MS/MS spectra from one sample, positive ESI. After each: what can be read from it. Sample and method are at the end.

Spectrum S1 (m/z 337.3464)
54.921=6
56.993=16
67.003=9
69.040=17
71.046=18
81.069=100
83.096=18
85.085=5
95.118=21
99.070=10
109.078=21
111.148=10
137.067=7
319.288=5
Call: The ion is C23H45O+. A better scan would help confirm this. Retention time: 20.1 min.

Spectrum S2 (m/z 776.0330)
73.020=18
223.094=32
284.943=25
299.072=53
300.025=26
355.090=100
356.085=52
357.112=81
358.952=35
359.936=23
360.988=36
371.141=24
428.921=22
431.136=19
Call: Likely siloxane background ion. A better scan would help confirm this. Estimated probability 0.93. Retention time: 20.1 min.

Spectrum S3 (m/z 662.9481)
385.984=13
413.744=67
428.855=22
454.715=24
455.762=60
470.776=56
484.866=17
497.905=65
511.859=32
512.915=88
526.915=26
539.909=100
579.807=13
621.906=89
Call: Likely inorganic or metal-containing ion. Estimated probability 0.65. Retention time: 20.1 min.

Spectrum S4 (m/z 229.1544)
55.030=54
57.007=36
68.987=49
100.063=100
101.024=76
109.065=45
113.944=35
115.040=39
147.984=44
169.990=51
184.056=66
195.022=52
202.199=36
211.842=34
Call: Ion formula probably C11H21N2O3+. A better scan would help confirm this. Some main peaks are unassigned, so the spectrum may be mixed. Retention time: 20.1 min.

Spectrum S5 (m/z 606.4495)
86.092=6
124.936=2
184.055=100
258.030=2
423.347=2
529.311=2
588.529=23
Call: The ion is C32H65NO7P+. A better scan would help confirm this. Some main peaks are unassigned, so the spectrum may be mixed. Retention time: 20.1 min.

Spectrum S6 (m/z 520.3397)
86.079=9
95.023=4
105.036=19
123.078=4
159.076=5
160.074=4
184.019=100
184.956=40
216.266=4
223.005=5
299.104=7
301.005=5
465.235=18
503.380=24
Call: The ion is C26H51NO7P+. A better scan would help confirm this. Some main peaks are unassigned, so the spectrum may be mixed. Retention time: 20.1 min.

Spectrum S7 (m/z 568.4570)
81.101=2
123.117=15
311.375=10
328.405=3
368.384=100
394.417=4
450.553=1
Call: Ion formula probably C33H62NO6+. A better scan would help confirm this. Retention time: 20.1 min.

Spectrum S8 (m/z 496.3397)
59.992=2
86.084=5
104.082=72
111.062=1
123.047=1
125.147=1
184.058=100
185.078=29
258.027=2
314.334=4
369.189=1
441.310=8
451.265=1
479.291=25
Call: The ion is C24H51NO7P+. A better scan would help confirm this. Retention time: 20.1 min.

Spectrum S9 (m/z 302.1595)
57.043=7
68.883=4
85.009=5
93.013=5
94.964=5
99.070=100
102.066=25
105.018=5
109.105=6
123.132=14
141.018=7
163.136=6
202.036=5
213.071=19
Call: Ion formula probably C14H24NO6+. A better scan would help confirm this. Some main peaks are unassigned, so the spectrum may be mixed. Retention time: 20.1 min.

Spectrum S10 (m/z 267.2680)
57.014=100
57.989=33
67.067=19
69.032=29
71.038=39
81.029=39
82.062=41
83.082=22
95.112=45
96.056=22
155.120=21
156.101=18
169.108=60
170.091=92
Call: The ion is C18H35O+. A better scan would help confirm this. Some main peaks are unassigned, so the spectrum may be mixed. Retention time: 20.1 min.

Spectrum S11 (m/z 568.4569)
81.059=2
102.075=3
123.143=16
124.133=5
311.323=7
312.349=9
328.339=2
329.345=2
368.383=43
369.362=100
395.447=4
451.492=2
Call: Ion formula probably C33H62NO6+. A better scan would help confirm this. Retention time: 20.2 min.

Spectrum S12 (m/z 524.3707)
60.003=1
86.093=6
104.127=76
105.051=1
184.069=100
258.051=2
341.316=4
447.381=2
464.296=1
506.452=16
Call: The ion is C26H55NO7P+. Retention time: 20.2 min.

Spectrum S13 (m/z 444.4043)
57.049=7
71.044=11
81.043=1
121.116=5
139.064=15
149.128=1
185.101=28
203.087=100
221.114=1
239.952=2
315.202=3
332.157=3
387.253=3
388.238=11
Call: Ion formula probably C26H54NO4+. A better scan would help confirm this. Retention time: 20.2 min.

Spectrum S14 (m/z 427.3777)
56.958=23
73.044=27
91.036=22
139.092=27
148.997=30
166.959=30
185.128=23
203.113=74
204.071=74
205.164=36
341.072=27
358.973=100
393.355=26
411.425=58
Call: Ion formula probably C26H51O4+. A better scan would help confirm this. Some main peaks are unassigned, so the spectrum may be mixed. Retention time: 20.2 min.

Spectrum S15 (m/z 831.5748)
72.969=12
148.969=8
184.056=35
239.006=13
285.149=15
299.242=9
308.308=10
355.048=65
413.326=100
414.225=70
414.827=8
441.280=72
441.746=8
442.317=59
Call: Ion formula probably C50H80NaO8+. Estimated probability 0.54. Retention time: 20.2 min.

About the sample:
Sample origin: Homo sapiens
Instrument: Orbitrap Eclipse
Preparation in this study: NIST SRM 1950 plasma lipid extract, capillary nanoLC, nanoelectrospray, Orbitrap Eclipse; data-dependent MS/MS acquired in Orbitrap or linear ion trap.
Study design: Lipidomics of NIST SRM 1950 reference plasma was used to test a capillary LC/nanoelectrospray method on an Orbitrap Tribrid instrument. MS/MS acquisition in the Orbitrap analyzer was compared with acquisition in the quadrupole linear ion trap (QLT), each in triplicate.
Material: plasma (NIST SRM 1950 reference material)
Method: MS/MS in quadrupole linear ion trap
Title: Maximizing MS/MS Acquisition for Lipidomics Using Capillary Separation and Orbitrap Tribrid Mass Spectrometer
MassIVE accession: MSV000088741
